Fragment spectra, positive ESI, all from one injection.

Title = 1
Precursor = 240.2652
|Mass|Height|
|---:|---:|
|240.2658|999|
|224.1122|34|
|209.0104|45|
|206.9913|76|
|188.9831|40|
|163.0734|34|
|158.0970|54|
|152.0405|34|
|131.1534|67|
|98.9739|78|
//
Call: The ion is C16H34N+. May be an in-source fragment. Observed at 23.5 min. CE 15.

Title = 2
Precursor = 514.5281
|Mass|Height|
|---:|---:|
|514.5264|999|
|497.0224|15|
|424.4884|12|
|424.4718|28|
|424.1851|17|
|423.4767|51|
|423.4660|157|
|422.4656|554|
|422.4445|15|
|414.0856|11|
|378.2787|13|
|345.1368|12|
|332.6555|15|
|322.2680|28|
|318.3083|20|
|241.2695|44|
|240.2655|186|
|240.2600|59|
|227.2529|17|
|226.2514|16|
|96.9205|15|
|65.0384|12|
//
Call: Ion C36H68N+, likely [M]+ of C36H68N; structure open. Likely class: Benzene and substituted derivatives. This scan alone may not settle the call. (p = 0.86). Observed at 23.5 min. CE 15.
Ranked candidates for C36H68N [M]+: benzyl-methyl-di(tetradecyl)azanium, CCCCCCCCCCCCCC[N+](C)(CCCCCCCCCCCCCC)Cc1ccccc1 (30%); CCCCCCCCCCCCCCC[N+](C)(CCCCCCCCCCCCC)Cc1ccccc1 (in silico) (4%); not listed (66%)
Assigned peaks: 240.2655 C16H34N+; 422.4656 C29H60N+ (loss of C7H8); 514.5264 C36H68N+ (precursor)

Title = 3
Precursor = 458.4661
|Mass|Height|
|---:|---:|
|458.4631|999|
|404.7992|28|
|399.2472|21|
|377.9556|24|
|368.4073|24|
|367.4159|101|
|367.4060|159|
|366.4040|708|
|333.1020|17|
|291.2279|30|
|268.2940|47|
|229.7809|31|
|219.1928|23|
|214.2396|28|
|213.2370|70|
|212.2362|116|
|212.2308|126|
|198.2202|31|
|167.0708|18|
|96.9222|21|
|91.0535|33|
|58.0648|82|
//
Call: Low-mass fragments fit 58.0648 C3H8N+. Formula candidates: C32H60N+ 0.16. Observed at 23.5 min. CE 15.

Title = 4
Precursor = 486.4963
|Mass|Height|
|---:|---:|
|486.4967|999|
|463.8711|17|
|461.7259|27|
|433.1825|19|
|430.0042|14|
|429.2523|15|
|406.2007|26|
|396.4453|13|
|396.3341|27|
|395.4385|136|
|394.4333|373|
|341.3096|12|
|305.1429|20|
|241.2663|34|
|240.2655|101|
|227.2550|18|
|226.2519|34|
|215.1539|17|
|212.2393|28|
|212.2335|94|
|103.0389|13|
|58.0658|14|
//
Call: Tentative composition C34H64N+. This scan alone may not settle the call. Observed at 23.5 min. CE 15.

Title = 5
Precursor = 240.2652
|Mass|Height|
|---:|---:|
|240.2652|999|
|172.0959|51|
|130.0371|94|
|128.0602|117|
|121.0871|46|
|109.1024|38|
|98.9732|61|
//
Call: The ion is C16H34N+. May be an in-source fragment. Observed at 23.5 min. CE 15.

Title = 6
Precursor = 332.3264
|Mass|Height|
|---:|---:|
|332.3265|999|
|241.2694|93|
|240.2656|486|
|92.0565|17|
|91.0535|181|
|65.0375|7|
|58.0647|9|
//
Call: Likely Benzyl-dimethyl-tetradecylammonium, CCCCCCCCCCCCCC[N+](C)(C)Cc1ccccc1 or a close isomer (C23H42N, [M]+). Likely class: Benzene and substituted derivatives. This scan alone may not settle the call. (p = 0.89). Observed at 23.5 min. CE 15.
Ranked candidates for C23H42N [M]+: Benzyl-dimethyl-tetradecylammonium, CCCCCCCCCCCCCC[N+](C)(C)Cc1ccccc1 (89%); not listed (11%)
Assigned peaks: 91.0535 C7H7+; 240.2656 C16H34N+ (loss of C7H8); 332.3265 C23H42N+ (precursor)

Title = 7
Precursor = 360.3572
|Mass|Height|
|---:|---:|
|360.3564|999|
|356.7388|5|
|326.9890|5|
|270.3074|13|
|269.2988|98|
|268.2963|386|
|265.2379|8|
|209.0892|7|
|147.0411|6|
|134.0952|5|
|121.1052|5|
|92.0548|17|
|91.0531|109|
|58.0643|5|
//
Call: Likely Cetalkonium, CCCCCCCCCCCCCCCC[N+](C)(C)Cc1ccccc1 or a close isomer (C25H46N, [M]+). Likely class: Benzene and substituted derivatives. (p = 0.80). Observed at 23.5 min. CE 15.
Ranked candidates for C25H46N [M]+: Cetalkonium, CCCCCCCCCCCCCCCC[N+](C)(C)Cc1ccccc1 (80%); not listed (20%)
Assigned peaks: 91.0531 C7H7+; 268.2963 C18H38N+ (loss of C7H8)

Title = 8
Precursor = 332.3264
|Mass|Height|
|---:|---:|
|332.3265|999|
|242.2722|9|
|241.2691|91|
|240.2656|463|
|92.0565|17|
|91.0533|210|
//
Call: Likely Benzyl-dimethyl-tetradecylammonium, CCCCCCCCCCCCCC[N+](C)(C)Cc1ccccc1 or a close isomer (C23H42N, [M]+). Likely class: Benzene and substituted derivatives. This scan alone may not settle the call. (p = 0.89). Observed at 23.5 min. CE 15.
Ranked candidates for C23H42N [M]+: Benzyl-dimethyl-tetradecylammonium, CCCCCCCCCCCCCC[N+](C)(C)Cc1ccccc1 (89%); not listed (11%)
Assigned peaks: 91.0533 C7H7+; 240.2656 C16H34N+ (loss of C7H8); 332.3265 C23H42N+ (precursor)

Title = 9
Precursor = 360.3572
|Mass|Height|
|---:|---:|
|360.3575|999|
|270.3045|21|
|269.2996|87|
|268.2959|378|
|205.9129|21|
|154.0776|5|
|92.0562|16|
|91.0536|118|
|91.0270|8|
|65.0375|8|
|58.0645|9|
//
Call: Likely Cetalkonium, CCCCCCCCCCCCCCCC[N+](C)(C)Cc1ccccc1 or a close isomer (C25H46N, [M]+). Likely class: Benzene and substituted derivatives. (p = 0.79). Observed at 23.5 min. CE 15.
Ranked candidates for C25H46N [M]+: Cetalkonium, CCCCCCCCCCCCCCCC[N+](C)(C)Cc1ccccc1 (79%); not listed (21%)
Assigned peaks: 91.0536 C7H7+; 268.2959 C18H38N+ (loss of C7H8); 360.3575 C25H46N+ (precursor)

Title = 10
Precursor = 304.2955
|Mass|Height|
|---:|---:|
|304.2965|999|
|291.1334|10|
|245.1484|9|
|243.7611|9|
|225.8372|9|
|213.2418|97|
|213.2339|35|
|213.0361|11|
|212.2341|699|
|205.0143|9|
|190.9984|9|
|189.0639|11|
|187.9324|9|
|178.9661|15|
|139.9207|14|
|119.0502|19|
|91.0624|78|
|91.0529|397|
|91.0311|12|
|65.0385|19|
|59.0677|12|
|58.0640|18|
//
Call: Likely Benzododecinium, CCCCCCCCCCCC[N+](C)(C)Cc1ccccc1 or a close isomer (C21H38N, [M]+). Likely class: Benzene and substituted derivatives. This scan alone may not settle the call. (p = 0.87). Observed at 23.5 min. CE 15.
Ranked candidates for C21H38N [M]+: Benzododecinium, CCCCCCCCCCCC[N+](C)(C)Cc1ccccc1 (87%); not listed (13%)
Assigned peaks: 91.0529 C7H7+; 212.2341 C14H30N+ (loss of C7H8); 304.2965 C21H38N+ (precursor)

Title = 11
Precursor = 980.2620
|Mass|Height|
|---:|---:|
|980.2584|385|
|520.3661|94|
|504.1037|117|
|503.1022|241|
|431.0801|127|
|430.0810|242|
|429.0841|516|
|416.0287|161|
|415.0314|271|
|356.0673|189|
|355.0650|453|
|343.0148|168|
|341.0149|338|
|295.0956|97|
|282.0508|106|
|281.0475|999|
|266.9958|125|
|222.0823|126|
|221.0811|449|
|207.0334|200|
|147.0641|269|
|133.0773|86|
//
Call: Reads as siloxane background ion. This scan alone may not settle the call. (p = 0.86). Observed at 23.5 min. CE 15.

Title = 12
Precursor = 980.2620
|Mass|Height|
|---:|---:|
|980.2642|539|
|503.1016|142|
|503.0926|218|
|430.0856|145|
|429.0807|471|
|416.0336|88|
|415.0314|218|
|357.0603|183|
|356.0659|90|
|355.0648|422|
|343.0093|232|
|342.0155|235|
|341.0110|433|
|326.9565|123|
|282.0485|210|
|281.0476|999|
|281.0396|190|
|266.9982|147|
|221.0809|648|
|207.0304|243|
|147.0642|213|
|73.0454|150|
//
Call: Reads as siloxane background ion. This scan alone may not settle the call. (p = 0.87). Observed at 23.5 min. CE 15.

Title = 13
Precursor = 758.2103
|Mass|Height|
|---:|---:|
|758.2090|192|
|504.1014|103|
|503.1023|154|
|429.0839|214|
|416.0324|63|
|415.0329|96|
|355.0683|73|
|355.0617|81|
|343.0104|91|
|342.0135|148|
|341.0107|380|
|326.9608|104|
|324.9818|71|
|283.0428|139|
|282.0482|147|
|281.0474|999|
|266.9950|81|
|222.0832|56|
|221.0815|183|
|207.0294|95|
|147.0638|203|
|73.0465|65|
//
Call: Reads as siloxane background ion. This scan alone may not settle the call. (p = 0.93). Observed at 23.5 min. CE 15.

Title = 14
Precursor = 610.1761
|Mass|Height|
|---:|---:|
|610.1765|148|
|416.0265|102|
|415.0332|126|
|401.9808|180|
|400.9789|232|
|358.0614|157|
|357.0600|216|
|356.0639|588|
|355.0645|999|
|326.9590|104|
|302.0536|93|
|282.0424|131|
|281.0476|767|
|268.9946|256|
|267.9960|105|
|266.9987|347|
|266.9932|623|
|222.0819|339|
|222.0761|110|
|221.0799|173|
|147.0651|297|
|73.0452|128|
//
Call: Reads as siloxane background ion. (p = 0.95). Observed at 23.5 min. CE 15.

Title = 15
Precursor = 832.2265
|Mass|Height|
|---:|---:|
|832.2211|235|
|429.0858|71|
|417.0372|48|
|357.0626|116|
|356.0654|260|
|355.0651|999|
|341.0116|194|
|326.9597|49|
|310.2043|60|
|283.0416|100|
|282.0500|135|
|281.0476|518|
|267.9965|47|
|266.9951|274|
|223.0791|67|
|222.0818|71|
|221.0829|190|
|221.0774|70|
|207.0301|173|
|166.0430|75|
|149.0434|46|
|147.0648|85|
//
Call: Reads as siloxane background ion. (p = 0.95). Observed at 23.5 min. CE 15.

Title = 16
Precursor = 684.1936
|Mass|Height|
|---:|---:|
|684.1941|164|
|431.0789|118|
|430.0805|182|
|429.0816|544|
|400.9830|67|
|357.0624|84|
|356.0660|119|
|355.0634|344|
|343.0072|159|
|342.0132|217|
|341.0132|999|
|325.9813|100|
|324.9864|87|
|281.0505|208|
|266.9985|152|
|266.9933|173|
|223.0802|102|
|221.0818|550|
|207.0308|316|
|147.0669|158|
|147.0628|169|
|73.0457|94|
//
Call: Reads as siloxane background ion. This scan alone may not settle the call. (p = 0.86). Observed at 23.5 min. CE 15.

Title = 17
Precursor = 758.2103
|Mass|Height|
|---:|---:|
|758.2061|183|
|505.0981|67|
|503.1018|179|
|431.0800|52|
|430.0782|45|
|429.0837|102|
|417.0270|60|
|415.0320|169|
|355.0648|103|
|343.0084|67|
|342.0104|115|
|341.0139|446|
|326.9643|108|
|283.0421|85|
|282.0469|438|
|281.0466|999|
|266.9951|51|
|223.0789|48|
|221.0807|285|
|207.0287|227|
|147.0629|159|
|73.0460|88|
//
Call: Reads as siloxane background ion. (p = 0.95). Observed at 23.5 min. CE 15.

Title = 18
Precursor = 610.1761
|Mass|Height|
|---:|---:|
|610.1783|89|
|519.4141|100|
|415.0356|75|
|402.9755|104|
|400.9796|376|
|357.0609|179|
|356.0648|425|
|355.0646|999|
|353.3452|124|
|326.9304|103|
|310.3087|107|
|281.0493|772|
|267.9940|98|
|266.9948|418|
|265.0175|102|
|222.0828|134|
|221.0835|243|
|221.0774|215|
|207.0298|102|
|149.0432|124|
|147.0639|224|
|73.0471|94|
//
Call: Reads as siloxane background ion. This scan alone may not settle the call. (p = 0.93). Observed at 23.5 min. CE 15.

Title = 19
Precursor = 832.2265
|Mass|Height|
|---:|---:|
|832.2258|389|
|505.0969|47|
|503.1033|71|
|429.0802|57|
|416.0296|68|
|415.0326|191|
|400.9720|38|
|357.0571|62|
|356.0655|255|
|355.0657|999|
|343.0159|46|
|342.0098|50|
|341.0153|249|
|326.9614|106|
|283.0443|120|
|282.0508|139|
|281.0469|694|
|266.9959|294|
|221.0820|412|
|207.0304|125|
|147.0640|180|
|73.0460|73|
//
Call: Reads as siloxane background ion. (p = 0.95). Observed at 23.5 min. CE 15.

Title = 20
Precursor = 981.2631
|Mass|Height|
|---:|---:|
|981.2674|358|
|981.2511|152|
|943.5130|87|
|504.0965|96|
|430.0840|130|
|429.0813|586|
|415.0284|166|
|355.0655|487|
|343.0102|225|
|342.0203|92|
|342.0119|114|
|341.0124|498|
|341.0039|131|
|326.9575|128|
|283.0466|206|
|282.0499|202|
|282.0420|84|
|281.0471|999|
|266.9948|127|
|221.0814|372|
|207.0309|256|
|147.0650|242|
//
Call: Reads as siloxane background ion. This scan alone may not settle the call. (p = 0.88). Observed at 23.6 min. CE 15.

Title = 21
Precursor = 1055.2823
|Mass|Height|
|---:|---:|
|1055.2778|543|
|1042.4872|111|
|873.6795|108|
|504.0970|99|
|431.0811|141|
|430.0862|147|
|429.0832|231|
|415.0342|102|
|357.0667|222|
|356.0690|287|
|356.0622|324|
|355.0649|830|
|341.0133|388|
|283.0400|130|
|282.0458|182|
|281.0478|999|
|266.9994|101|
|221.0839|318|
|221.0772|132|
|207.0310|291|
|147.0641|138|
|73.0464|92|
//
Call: Reads as siloxane background ion. This scan alone may not settle the call. (p = 0.93). Observed at 23.6 min. CE 15.

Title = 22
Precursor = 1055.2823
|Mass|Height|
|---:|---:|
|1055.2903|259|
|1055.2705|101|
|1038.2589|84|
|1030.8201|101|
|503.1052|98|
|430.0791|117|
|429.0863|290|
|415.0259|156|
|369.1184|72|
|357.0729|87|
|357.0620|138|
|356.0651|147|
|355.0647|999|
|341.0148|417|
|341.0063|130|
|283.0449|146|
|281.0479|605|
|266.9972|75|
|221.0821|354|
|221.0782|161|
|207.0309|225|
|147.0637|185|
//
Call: Reads as siloxane background ion. This scan alone may not settle the call. (p = 0.93). Observed at 23.6 min. CE 15.

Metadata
MS platform: Waters SYNAPT G2-S
